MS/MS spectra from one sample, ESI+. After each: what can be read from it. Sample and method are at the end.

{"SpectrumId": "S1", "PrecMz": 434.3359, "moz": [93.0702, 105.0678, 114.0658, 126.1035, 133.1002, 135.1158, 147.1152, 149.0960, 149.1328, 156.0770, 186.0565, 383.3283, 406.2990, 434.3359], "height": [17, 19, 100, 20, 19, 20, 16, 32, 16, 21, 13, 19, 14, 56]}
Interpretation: Low-mass fragments fit 149.1328 C11H17+. Ranked ion formulas (unconfirmed): C25H44N3O3+, score 0.09. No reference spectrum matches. RT = 9.0 min

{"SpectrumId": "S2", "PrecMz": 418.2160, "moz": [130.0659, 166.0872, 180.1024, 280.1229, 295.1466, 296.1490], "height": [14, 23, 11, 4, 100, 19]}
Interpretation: Ranked ion formulas (unconfirmed): C22H32N3O3S+, score 0.15. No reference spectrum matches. RT = 6.9 min

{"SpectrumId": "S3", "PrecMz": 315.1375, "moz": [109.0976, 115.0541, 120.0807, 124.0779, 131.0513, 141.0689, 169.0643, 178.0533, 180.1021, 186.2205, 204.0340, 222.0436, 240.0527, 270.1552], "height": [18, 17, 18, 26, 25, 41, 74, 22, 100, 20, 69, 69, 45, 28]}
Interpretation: Formula: undetermined. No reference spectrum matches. RT = 7.5 min

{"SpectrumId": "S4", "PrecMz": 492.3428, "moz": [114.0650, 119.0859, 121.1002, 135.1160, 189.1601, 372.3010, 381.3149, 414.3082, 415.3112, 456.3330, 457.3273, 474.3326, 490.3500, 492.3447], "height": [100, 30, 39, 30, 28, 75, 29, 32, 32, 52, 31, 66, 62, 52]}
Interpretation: Losses from the precursor: H2O to 474.3326. Ranked ion formulas (unconfirmed): C27H46N3O5+, score 0.51. If right, neutral C27H45N3O5, [M+H]+. Under C27H46N3O5+: fragments: 474.3326 C27H44N3O4+, 372.3010 C23H38N3O+, 114.0650 C4H8N3O+. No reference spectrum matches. RT = 8.7 min

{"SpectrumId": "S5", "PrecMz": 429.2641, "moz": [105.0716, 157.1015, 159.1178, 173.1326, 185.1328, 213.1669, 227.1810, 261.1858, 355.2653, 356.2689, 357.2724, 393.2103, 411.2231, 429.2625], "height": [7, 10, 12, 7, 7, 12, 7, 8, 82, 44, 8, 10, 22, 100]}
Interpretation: Losses from the precursor: C2H2O3 to 355.2653. Ion formula probably C24H38NaO5+. A better scan would help confirm this. Estimated probability 0.75. RT = 7.1 min

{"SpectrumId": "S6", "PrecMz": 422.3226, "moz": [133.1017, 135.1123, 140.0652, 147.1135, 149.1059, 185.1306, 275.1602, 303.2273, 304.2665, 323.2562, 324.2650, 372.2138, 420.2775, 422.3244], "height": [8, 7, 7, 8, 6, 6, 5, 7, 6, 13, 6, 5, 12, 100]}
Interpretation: Ion formula probably C23H45NNaO4+. This ion alone may not settle the call. RT = 10.1 min

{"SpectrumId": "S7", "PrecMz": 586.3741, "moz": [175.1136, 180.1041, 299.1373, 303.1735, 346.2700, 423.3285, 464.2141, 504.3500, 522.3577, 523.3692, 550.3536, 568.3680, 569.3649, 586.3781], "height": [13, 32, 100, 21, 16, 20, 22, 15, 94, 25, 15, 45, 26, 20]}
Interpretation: Losses from the precursor: 2 H2O to 550.3536, CH2O2 + H2O to 522.3577. Formula: undetermined. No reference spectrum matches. RT = 10.2 min

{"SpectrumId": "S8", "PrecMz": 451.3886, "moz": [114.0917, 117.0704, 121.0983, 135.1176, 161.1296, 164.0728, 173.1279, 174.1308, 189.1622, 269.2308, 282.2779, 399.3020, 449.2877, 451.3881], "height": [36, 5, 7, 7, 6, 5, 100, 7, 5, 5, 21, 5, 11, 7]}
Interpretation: Ranked ion formulas (unconfirmed): C27H51N2O3+, score 0.53. If right, neutral C27H50N2O3, [M+H]+. Under C27H51N2O3+: peaks explained: 282.2779 C18H36NO+, 173.1279 C8H17N2O2+, 114.0917 C6H12NO+. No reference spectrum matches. RT = 8.8 min

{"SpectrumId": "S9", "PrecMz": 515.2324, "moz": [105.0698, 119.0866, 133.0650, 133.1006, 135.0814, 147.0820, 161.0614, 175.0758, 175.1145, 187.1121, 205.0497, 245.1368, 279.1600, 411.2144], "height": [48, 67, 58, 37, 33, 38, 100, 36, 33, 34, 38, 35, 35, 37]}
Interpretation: Ion formula probably C28H35O9+. This ion alone may not settle the call. Estimated probability 0.52. RT = 7.0 min

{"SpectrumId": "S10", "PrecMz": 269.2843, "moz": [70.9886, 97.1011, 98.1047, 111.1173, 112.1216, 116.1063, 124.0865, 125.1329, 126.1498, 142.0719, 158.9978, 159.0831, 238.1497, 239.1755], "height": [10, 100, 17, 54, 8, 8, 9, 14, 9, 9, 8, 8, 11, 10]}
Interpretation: Peaks explained: 125.1329 C9H17+, 111.1173 C8H15+, 97.1011 C7H13+. Tentatively the lipid FOH 18:1 (C18H36O, [M+H]+). Estimated probability 0.58. RT = 10.7 min

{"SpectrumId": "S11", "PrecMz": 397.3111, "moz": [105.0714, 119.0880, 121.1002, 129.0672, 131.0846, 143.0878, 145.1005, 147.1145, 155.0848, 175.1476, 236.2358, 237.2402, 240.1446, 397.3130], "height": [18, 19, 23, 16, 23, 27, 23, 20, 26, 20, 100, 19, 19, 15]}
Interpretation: Composition C27H41O2+; not identified further. This ion alone may not settle the call. Some main peaks are unassigned, so the spectrum may be mixed. RT = 7.9 min

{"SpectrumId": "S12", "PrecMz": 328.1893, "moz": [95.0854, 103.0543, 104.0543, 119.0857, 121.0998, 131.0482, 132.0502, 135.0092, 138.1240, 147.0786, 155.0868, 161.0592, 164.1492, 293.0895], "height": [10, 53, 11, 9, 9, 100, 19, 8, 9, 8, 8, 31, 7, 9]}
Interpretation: Peaks explained: 161.0592 C10H9O2+, 131.0482 C9H7O+, 121.0998 C9H13+, 119.0857 C9H11+, 103.0543 C8H7+, 95.0854 C7H11+. Ion formula probably C20H26NO3+. Estimated probability 0.54. RT = 8.9 min

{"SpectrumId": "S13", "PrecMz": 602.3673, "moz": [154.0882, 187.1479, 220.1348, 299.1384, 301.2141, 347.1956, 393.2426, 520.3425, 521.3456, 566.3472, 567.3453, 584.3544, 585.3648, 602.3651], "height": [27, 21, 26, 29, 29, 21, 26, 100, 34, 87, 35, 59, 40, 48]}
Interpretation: Losses from the precursor: H2O to 584.3544, 2 H2O to 566.3472. Ranked ion formulas (unconfirmed): C29H52N3O10+, score 0.13. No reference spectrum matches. RT = 8.8 min

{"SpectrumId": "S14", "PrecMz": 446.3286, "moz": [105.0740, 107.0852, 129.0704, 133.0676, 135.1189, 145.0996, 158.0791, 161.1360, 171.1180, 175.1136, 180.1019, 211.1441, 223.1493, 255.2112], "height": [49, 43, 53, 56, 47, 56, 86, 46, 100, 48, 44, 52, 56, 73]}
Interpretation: Main product ions: 255.2112 C19H27+, 171.1180 C13H15+, 158.0791 C7H12NO3+. Ion formula probably C27H44NO4+. Estimated probability 0.54. RT = 7.5 min.
Chance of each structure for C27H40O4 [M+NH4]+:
Neoruscogenin, C=C1CCC2(OC1)OC1CC3C4CC=C5CC(O)CC(O)C5(C)C4CCC3(C)C1C2C, p=15%
something else, p=85%

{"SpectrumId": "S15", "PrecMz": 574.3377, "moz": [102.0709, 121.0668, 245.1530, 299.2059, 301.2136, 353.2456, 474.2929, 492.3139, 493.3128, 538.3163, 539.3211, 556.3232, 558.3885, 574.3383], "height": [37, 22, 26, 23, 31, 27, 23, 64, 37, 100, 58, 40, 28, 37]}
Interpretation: Losses from the precursor: H2O to 556.3232, 2 H2O to 538.3163. Formula: undetermined. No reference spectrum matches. RT = 7.9 min

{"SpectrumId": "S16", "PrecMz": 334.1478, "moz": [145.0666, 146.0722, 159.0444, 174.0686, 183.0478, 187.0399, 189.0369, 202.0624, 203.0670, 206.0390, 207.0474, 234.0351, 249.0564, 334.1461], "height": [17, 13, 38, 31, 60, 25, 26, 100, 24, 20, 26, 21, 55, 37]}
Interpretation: Fragment formulas: 249.0564 C13H13O3S+, 207.0474 C11H11O2S+, 189.0369 C11H9OS+, 183.0478 C9H11O2S+, 159.0444 C10H7O2+, 145.0666 C7H13OS+. Ion C18H24NO3S+, likely [M+H]+ of C18H23NO3S; structure open. Class: Phenols. Estimated probability 0.88. RT = 7.2 min.
Chance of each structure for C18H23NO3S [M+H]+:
COc1cc(C=CC=CC(=O)N2CCCCC2)cc(SC)c1O (in silico), p=12%
COc1c(O)cc(C=CC=CC(=O)N2CCCCC2)cc1SC (in silico), p=3%
something else, p=85%

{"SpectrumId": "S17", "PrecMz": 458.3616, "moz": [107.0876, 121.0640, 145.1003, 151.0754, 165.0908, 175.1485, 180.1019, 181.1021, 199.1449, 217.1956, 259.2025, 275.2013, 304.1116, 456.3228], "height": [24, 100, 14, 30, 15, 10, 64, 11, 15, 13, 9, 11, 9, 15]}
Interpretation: Peaks explained: 180.1019 C10H14NO2+, 151.0754 C9H11O2+, 121.0640 C8H9O+. Ion formula probably C29H48NO3+. Estimated probability 0.54. RT = 9.5 min

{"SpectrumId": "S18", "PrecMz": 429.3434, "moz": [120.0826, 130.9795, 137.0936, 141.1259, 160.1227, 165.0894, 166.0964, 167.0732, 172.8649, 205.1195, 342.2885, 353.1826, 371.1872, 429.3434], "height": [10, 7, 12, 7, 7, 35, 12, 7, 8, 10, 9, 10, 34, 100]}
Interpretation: Ion formula probably C25H46N2NaO2+. This ion alone may not settle the call. RT = 10.6 min

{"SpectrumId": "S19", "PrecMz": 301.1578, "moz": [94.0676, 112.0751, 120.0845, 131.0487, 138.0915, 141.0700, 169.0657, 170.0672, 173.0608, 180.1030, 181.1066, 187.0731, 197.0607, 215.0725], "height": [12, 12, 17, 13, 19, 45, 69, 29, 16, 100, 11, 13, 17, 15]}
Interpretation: Ranked ion formulas (unconfirmed): C14H25N2O3S+, score 0.18. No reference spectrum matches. RT = 6.9 min

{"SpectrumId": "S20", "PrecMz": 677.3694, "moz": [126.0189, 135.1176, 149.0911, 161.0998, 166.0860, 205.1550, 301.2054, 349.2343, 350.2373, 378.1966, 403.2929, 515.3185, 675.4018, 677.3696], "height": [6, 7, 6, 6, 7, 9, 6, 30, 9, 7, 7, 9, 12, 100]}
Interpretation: Losses from the precursor: C6H10O5 to 515.3185. Low-mass fragments fit 135.1176 C10H15+. Formula: undetermined. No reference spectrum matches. RT = 9.0 min

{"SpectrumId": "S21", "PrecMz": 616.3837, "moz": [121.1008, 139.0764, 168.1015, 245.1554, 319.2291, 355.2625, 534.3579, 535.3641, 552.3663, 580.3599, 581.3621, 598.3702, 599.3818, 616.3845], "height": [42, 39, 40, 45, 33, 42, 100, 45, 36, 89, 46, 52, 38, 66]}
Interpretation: Losses from the precursor: H2O to 598.3702, 2 H2O to 580.3599, CH2O2 + H2O to 552.3663. Fragments: 580.3599 C35H50NO6+, 534.3579 C34H48NO4+. Ion formula probably C35H54NO8+. Estimated probability 0.54. RT = 9.3 min

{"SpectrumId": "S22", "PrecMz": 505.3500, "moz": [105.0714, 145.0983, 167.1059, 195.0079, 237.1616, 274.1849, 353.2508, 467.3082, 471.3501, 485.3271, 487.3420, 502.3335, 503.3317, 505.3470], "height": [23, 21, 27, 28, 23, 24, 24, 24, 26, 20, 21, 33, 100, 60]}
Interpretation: Losses from the precursor: H2O to 487.3420. Formula: undetermined. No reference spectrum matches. RT = 9.7 min

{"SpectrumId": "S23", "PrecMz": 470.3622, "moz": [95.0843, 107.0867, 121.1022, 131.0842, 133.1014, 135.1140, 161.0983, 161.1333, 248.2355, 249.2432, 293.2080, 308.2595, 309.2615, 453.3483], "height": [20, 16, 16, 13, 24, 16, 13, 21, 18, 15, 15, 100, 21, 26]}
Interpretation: Main product ions: 308.2595 C19H34NO2+, 161.1333 C12H17+, 133.1014 C10H13+. Ion formula probably C30H48NO3+. Estimated probability 0.53. RT = 8.1 min

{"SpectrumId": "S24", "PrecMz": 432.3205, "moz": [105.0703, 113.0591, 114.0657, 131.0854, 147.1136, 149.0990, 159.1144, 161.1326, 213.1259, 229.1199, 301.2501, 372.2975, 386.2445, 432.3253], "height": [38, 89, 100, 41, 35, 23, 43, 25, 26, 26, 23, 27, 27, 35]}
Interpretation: Losses from the precursor: C2H4O2 to 372.2975. Ranked ion formulas (unconfirmed): C25H42N3O3+, score 0.09. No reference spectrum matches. RT = 8.8 min

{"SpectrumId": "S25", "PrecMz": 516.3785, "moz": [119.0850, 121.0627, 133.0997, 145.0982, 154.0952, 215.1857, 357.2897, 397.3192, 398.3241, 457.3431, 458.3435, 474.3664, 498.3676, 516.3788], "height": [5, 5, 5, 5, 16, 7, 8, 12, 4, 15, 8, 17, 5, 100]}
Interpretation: Losses from the precursor: H2O to 498.3676, C2H2O to 474.3664. Formula: undetermined. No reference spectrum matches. RT = 9.3 min

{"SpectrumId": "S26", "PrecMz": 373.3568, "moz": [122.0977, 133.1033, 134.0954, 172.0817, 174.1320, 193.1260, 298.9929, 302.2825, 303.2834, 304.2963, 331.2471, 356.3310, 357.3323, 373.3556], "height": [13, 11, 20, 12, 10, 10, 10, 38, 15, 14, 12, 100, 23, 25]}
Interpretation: Losses from the precursor: NH3 to 356.3310. Composition C25H45N2+; not identified further. A better scan would help confirm this. Estimated probability 0.97. RT = 10.4 min

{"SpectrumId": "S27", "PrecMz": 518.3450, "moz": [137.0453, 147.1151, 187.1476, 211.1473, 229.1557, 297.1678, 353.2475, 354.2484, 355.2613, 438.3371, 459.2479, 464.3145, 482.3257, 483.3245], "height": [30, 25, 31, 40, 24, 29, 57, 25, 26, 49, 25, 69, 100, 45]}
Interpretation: Losses from the precursor: 2 H2O to 482.3257, 3 H2O to 464.3145. Formula: undetermined. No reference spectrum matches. RT = 9.2 min

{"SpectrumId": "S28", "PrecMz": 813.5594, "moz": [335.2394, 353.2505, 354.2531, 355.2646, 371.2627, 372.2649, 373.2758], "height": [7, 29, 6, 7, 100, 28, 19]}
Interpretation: Fragment formulas: 373.2758 C24H37O3+, 355.2646 C24H35O2+. Composition C48H77O10+; not identified further. Some main peaks are unassigned, so the spectrum may be mixed. RT = 7.0 min

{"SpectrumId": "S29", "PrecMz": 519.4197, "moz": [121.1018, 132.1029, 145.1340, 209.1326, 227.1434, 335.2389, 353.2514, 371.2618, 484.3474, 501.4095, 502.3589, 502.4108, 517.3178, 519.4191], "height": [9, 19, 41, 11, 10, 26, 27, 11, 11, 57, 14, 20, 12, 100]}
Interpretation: Losses from the precursor: H2O to 501.4095. Tentatively CC(=O)NCCCCCNC1CCC2(C)C(C1)CC(O)C1C2CCC2(C)C(C(C)CCC(=O)O)CCC12 (C31H54N2O4, [M+H]+). Class: Steroids and steroid derivatives. A better scan would help confirm this. Estimated probability 0.50. RT = 6.7 min.
Chance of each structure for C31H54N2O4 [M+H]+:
CC(=O)NCCCCCNC1CCC2(C)C(C1)CC(O)C1C2CCC2(C)C(C(C)CCC(=O)O)CCC12, p=50%
something else, p=50%

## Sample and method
The study covers: Homo sapiens, Rattus norvegicus
Acquired on: maXis
Preparation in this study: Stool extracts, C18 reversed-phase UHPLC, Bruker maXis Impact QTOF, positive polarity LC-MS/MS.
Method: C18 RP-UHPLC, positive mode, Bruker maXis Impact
Material: stool
Dataset: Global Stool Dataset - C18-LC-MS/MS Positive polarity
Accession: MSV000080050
